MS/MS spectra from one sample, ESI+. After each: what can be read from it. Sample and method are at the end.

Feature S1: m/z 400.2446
400.2462 (27, precursor), 238.1917 (100, C13H24N3O+), 220.1811 (7, C13H22N3+), 207.1221 (5, C9H19O5+), 206.1181 (4, C12H16NO2+), 142.1229 (20, C8H16NO+), 135.0679 (4), 112.0871 (43, C5H10N3+), 95.0605 (70, C5H7N2+), 85.0287 (5, C4H5O2+)
Call: C19H34N3O6+; most likely C19H33N3O6 as [M+H]+. No structure assigned. tR 498 s.
Chance of each structure for C19H33N3O6 [M+H]+: CCCCCCCC(=O)NCCc1cncn1C1OC(CO)C(O)C(O)C1O (in silico): 0.18 | something else: 0.82

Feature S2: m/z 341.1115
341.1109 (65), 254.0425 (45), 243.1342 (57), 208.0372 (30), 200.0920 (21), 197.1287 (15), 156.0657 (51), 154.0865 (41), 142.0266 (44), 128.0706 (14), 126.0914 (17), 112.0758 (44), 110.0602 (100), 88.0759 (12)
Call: Losses from the precursor: H3PO4 to 243.1342, C2H8NO4P to 200.0920. By mass alone: 156.0657 C7H10NO3+, 154.0865 C8H12NO2+, 128.0706 C6H10NO2+, 126.0914 C7H12NO+, 112.0758 C6H10NO+, 110.0602 C6H8NO+, 88.0759 C4H10NO+. Candidate ion formulas, none certain: C12H22ClN2O7+ 0.10. tR 333 s.

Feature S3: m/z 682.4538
682.4479 (11, precursor), 664.4405 (56, C37H62NO9+), 646.4323 (100, C37H60NO8+), 575.3826 (38, C33H53NO7+•), 435.2745 (21, C25H39O6+), 255.2110 (59, C19H27+), 161.1328 (43, C12H17+), 159.1171 (12, C12H15+), 154.1230 (10, C9H16NO+), 147.1170 (21, C11H15+), 145.1014 (11, C11H13+), 110.0967 (9, C7H12N+), 91.0390 (12, C3H7O3+), 85.0286 (11, C4H5O2+)
Call: Best ion formula, uncertain: C37H64NO10+. tR 503 s.

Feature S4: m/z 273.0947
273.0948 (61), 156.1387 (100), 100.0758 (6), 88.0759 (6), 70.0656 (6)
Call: By mass alone: 100.0758 C5H10NO+, 88.0759 C4H10NO+, 70.0656 C4H8N+. tR 213 s.

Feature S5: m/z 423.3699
423.3698 (94, precursor), 363.1662 (10), 362.8316 (11), 208.1699 (21, C13H22NO+), 136.0758 (11, C8H10NO+), 129.1387 (47, C7H17N2+), 120.0810 (10, C8H10N+), 112.1122 (100, C7H14N+), 97.0286 (10, C5H5O2+), 86.0966 (20, C5H12N+), 85.0286 (15, C4H5O2+), 84.0810 (36, C5H10N+), 72.0811 (9, C4H10N+), 70.0655 (9, C4H8N+)
Call: Best ion formula, uncertain: C24H47N4O2+. tR 476 s.
Chance of each structure for C24H46N4O2 [M+H]+: CCCCCC=CC=CC(=O)NCCCNCCCCNCCCNC(=O)CCC (in silico): 0.10 | something else: 0.90

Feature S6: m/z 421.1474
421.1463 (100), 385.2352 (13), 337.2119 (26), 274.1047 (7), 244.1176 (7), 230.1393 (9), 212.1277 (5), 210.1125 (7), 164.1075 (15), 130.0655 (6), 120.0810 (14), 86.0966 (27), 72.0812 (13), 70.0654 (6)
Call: By mass alone: 164.1075 C10H14NO+, 130.0655 C9H8N+, 120.0810 C8H10N+, 86.0966 C5H12N+, 72.0812 C4H10N+, 70.0654 C4H8N+. Commonly read as 130.0655 (indole methylene), 120.0810 (phenylalanine immonium), 86.0966 (leucine or isoleucine immonium), though other structures fit. tR 491 s.

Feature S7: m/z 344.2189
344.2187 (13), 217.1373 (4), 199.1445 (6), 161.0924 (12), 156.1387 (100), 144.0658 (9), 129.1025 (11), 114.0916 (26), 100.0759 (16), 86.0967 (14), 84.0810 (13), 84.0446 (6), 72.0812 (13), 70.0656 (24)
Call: By mass alone: 161.0924 C6H13N2O3+, 156.1387 C9H18NO+, 144.0658 C6H10NO3+, 129.1025 C6H13N2O+, 114.0916 C6H12NO+, 100.0759 C5H10NO+, 86.0967 C5H12N+, 84.0810 C5H10N+, 84.0446 C4H6NO+, 72.0812 C4H10N+, 70.0656 C4H8N+. Commonly read as 70.0656 (proline immonium), though other structures fit. Candidate ion formulas, none certain: C16H30N3O5+ 0.17. tR 453 s.

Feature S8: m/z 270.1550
252.1226 (8), 224.0563 (8), 206.0453 (16), 145.0497 (26, C6H9O4+), 137.0591 (20, C8H9O2+), 136.0623 (11), 134.0605 (7), 127.0392 (20, C6H7O3+), 97.0285 (100, C5H5O2+), 85.0286 (63, C4H5O2+), 84.0446 (63), 81.0338 (21, C5H5O+), 73.0652 (21, C4H9O+), 70.0655 (10)
Call: Best ion formula, uncertain: C10H24NO7+. tR 170 s.

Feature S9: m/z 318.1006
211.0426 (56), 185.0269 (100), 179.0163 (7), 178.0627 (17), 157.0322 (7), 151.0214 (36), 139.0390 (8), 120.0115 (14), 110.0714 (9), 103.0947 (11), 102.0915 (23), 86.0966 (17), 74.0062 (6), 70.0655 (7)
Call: By mass alone: 139.0390 C7H7O3+, 110.0714 C5H8N3+, 102.0915 C5H12NO+, 86.0966 C5H12N+, 70.0655 C4H8N+. Commonly read as 86.0966 (leucine or isoleucine immonium), though other structures fit. Candidate ion formulas, none certain: C13H20NO6S+ 0.33. tR 461 s.

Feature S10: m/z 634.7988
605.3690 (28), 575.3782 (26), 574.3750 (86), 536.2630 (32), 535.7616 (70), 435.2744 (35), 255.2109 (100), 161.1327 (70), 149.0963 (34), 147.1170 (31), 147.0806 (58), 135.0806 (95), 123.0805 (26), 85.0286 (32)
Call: By mass alone: 161.1327 C12H17+, 149.0963 C10H13O+, 147.1170 C11H15+, 135.0806 C9H11O+, 123.0805 C8H11O+, 85.0286 C4H5O2+. tR 485 s.

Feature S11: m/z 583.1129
583.1132 (100, precursor), 407.0804 (52, C13H20NaO13+), 375.0546 (5), 347.0602 (3), 273.0588 (2, C9H14NaO8+), 231.0480 (34, C7H12NaO7+), 199.0214 (6, C6H8NaO6+)
Call: Best ion formula, uncertain: C19H28NaO19+. tR 286 s.
Chance of each structure for C19H28O19 [M+Na]+: COC(=O)C1OC(OC2C(C(=O)O)OC(OC3C(C(=O)O)OC(O)C(O)C3O)C(O)C2O)C(O)C(O)C1O: 0.04 | COC(=O)C1OC(OC2C(C(=O)OC3OC(C(=O)O)C(O)C(O)C3O)OC(O)C(O)C2O)C(O)C(O)C1O (in silico): 0.03 | COC(=O)C1OC(O)C(O)C(O)C1OC1OC(C(=O)O)C(OC2OC(C(=O)O)C(O)C(O)C2O)C(O)C1O (in silico): 0.03 | something else: 0.90

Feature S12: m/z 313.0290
313.0292 (100, precursor), 295.0192 (17, C7H13NaO9P+), 233.0634 (50, C7H14NaO7+), 227.1025 (2), 215.0528 (16, C7H12NaO6+), 181.0918 (9), 180.0881 (19), 120.9661 (11), 97.0761 (7), 85.0286 (3, C4H5O2+)
Call: C7H15NaO10P+; most likely C7H15O10P as [M+Na]+. No structure assigned. tR 334 s.
Chance of each structure for C7H15O10P [M+Na]+: glycero-manno-heptose 7-phosphate, O=P(O)(O)OCC(O)C1OC(O)C(O)C(O)C1O: 0.32 | Sedoheptulose 7-phosphate, O=C(CO)C(O)C(O)C(O)C(O)COP(=O)(O)O: 0.06 | something else: 0.62

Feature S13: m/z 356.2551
339.0876 (7), 311.0910 (17), 259.2017 (5, C13H27N2O3+), 236.0556 (17), 219.0293 (36), 211.1444 (13, C11H19N2O2+), 195.0290 (12), 191.0341 (100, C10H7O4+), 183.1494 (28, C10H19N2O+), 163.0392 (7, C9H7O3+), 147.0443 (9, C9H7O2+), 146.1177 (6, C7H16NO2+), 86.0966 (11, C5H12N+), 70.0655 (52, C4H8N+)
Call: Best ion formula, uncertain: C18H34N3O4+. tR 509 s.
Chance of each structure for C18H33N3O4 [M+H]+: CCC(C)C(NC(=O)C(CC(C)C)NC(=O)C1CCCN1)C(=O)OC (in silico): 0.07 | CCC(C)C(NC(=O)C1CCCN1)C(=O)NC(C(=O)OC)C(C)CC (in silico): 0.04 | something else: 0.89

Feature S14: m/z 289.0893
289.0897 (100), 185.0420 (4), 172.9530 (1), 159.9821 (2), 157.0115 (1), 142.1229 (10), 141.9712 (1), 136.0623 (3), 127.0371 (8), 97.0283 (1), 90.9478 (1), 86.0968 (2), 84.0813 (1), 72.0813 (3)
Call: Losses from the precursor: C6H10O5 to 127.0371. By mass alone: 97.0283 C5H5O2+, 86.0968 C5H12N+, 84.0813 C5H10N+, 72.0813 C4H10N+. Commonly read as 86.0968 (leucine or isoleucine immonium), though other structures fit. tR 205 s.

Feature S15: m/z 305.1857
305.1856 (36, precursor), 218.1180 (14, C13H16NO2+), 159.1495 (16, C8H19N2O+), 147.0442 (100, C9H7O2+), 142.1228 (13, C8H16NO+), 119.0493 (12, C8H7O+), 72.0811 (14, C4H10N+)
Call: C17H25N2O3+; most likely C17H24N2O3 as [M+H]+. No structure assigned. tR 465 s.

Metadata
Organism: Solanum lycopersicum
MS platform: Q Exactive
Preparation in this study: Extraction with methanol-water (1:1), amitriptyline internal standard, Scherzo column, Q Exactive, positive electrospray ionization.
Material: Locular Tissue
Method: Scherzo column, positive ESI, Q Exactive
Extract: methanol-water (1:1)
Dataset: Tomato Endophyte Positive Mode
